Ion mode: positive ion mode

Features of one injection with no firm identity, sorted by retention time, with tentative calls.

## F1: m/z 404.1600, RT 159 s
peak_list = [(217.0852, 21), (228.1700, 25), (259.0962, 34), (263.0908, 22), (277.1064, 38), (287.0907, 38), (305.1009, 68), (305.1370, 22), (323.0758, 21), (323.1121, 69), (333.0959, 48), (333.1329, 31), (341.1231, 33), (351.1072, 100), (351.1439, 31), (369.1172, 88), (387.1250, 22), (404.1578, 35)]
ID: Likely metal adduct ion.

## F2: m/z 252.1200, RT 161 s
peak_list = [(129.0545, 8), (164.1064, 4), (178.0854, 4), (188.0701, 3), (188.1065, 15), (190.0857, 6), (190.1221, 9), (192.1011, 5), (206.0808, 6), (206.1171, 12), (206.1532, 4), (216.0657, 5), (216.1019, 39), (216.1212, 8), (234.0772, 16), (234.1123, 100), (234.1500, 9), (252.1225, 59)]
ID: C13H18NO4+; most likely C13H17NO4 as [M+H]+. No structure assigned.
Annotated peaks: m/z 129.0545 C6H9O3+; m/z 188.1065 C12H14NO+ (CH2O2 + H2O lost); m/z 190.0857 C11H12NO2+ (C2H6O2 lost); m/z 190.1221 C12H16NO+ (CH2O3 lost); m/z 192.1011 C11H14NO2+ (C2H4O2 lost); m/z 206.0808 C11H12NO3+ (C2H6O lost); m/z 206.1171 C12H16NO2+ (CH2O2 lost); m/z 216.1019 C13H14NO2+ (2 H2O lost); m/z 234.1123 C13H16NO3+ (H2O lost); m/z 252.1225 precursor

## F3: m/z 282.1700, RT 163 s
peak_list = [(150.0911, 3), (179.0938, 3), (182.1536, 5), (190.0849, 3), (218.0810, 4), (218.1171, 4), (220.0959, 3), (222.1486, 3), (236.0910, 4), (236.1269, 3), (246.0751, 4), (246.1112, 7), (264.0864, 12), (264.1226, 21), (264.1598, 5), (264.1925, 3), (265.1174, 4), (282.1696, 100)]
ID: C15H24NO4+; most likely C15H23NO4 as [M+H]+. No structure assigned.

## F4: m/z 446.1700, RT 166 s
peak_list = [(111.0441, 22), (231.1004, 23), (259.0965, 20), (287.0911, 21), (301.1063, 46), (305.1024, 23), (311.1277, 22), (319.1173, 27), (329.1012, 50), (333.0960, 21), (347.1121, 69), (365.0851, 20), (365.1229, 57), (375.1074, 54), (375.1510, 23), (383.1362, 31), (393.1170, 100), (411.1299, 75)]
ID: Small ions: 111.0441 C6H7O2+.

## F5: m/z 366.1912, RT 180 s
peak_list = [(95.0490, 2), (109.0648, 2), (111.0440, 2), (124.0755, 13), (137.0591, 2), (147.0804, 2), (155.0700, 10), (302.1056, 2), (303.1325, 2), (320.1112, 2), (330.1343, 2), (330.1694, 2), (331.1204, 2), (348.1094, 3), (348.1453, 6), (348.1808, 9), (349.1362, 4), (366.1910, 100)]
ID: Precursor loses H2O to 348.1808, 2 H2O to 330.1694. Tentative formulas, best first: C19H28NO6+ 0.85. The first would be C19H27NO6 as [M+H]+. Assuming C19H28NO6+: peaks explained: 348.1808 C19H26NO5+, 330.1694 C19H24NO4+, 155.0700 C8H11O3+, 147.0804 C10H11O+, 137.0591 C8H9O2+, 124.0755 C7H10NO+, 111.0440 C6H7O2+, 109.0648 C7H9O+, 95.0490 C6H7O+.

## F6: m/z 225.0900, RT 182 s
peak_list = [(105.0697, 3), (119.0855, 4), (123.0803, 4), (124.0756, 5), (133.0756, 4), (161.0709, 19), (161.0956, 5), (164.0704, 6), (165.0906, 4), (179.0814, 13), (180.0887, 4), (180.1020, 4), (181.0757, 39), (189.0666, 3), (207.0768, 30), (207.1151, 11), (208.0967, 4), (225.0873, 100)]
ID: Small ions: 133.0756 C8H9N2+, 123.0803 C8H11O+, 119.0855 C9H11+, 105.0697 C8H9+.

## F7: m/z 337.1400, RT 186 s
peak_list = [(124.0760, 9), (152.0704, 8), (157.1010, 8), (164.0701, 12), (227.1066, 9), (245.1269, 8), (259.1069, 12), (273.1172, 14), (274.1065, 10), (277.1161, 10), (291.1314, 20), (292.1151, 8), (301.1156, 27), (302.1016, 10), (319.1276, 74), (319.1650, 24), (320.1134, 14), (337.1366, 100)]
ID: Precursor loses NH3 to 320.1134, H2O + NH3 to 302.1016. Small ions: 157.1010 C12H13+, 152.0704 C8H10NO2+, 124.0760 C7H10NO+.

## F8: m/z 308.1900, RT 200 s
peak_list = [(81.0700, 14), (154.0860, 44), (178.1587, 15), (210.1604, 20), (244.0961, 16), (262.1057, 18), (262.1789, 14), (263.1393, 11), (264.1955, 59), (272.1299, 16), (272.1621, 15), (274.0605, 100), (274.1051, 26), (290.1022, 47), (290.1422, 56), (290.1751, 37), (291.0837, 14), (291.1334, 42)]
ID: Small ions: 81.0700 C6H9+.

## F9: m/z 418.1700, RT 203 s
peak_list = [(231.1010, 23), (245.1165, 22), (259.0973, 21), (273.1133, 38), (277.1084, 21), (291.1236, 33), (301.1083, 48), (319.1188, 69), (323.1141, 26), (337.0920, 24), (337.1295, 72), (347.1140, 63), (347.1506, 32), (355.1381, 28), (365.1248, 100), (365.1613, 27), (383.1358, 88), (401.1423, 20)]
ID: Composition C18H28NO10+; not identified further. This scan alone may not settle the call.

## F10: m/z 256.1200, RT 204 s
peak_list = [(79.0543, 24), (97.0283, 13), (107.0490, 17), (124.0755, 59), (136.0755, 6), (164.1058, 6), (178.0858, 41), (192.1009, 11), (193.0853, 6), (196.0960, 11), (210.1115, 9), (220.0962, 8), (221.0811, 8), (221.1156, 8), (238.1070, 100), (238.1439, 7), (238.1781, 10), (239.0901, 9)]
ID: Small ions: 136.0755 C8H10NO+, 124.0755 C7H10NO+, 107.0490 C7H7O+, 79.0543 C6H7+.

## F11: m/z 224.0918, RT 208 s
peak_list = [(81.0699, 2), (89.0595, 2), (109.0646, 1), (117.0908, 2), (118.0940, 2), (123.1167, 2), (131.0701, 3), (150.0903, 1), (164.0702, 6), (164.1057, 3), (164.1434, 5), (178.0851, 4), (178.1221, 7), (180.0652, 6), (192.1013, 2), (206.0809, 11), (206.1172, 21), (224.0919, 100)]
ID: C11H14NO4+; most likely C11H13NO4 as [M+H]+. No structure assigned.

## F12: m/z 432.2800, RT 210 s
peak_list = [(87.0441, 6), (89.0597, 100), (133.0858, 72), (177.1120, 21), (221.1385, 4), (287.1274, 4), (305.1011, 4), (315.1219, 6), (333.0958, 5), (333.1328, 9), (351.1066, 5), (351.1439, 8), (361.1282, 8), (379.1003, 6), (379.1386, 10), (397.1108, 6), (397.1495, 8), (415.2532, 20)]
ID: Best ion formula, uncertain: C18H42NO10+. This scan alone may not settle the call.
Annotated peaks: m/z 87.0441 C4H7O2+; m/z 89.0597 C4H9O2+; m/z 177.1120 C8H17O4+; m/z 415.2532 C18H39O10+ (NH3 lost)

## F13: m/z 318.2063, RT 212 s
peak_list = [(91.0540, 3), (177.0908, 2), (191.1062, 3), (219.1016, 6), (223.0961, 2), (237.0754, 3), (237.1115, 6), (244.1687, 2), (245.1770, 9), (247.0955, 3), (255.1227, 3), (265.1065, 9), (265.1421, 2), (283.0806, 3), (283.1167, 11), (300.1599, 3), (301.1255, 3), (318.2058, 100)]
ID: Small ions: 91.0540 C7H7+.

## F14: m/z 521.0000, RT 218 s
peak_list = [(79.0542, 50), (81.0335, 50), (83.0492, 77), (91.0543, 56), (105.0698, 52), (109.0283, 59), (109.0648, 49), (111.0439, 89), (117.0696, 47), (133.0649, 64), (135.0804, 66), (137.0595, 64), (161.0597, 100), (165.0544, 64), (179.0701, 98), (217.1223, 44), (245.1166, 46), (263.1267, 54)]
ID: Small ions: 137.0595 C8H9O2+, 135.0804 C9H11O+, 117.0696 C9H9+, 111.0439 C6H7O2+, 109.0648 C7H9O+, 109.0283 C6H5O2+, 105.0698 C8H9+, 91.0543 C7H7+, 83.0492 C5H7O+, 81.0335 C5H5O+, 79.0542 C6H7+.

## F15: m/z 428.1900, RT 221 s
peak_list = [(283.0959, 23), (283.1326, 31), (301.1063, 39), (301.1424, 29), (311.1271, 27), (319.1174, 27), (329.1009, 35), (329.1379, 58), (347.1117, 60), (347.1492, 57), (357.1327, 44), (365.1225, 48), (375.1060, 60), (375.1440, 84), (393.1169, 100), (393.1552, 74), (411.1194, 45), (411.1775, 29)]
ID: C20H30NO9+; most likely C20H26O9 as [M+NH4]+. No structure assigned.
Annotated peaks: m/z 283.0959 C17H15O4+; m/z 283.1326 C18H19O3+; m/z 301.1063 C17H17O5+; m/z 301.1424 C18H21O4+; m/z 311.1271 C19H19O4+; m/z 319.1174 C17H19O6+; m/z 329.1009 C18H17O6+ (C2H13NO3 lost); m/z 329.1379 C19H21O5+ (CH9NO4 lost); m/z 347.1117 C18H19O7+ (C2H11NO2 lost); m/z 347.1492 C19H23O6+ (CH7NO3 lost); m/z 357.1327 C20H21O6+ (H9NO3 lost); m/z 365.1225 C18H21O8+ (C2H9NO lost); m/z 375.1440 C20H23O7+ (2 H2O + NH3 lost)
